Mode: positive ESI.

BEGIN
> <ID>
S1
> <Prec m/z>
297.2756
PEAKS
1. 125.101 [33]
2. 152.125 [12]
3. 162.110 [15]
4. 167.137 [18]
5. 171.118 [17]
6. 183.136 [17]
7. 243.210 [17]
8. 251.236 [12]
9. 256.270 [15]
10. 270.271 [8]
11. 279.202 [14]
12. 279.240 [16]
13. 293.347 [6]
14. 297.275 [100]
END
Tentative composition C19H37O2+. A better scan would help confirm this. Some main peaks are unassigned, so the spectrum may be mixed. It comes off at 8.7 min.

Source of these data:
Source: Homo sapiens
Instrument: maXis
Study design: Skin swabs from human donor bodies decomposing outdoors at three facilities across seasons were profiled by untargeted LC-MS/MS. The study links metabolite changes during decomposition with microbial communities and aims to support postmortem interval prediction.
This injection: method: reverse phase C18, positive ESI, maXis II; treatment: decomposition of donor body outdoors; clinical group: deceased; material: skin swab; extract: 80% methanol
Data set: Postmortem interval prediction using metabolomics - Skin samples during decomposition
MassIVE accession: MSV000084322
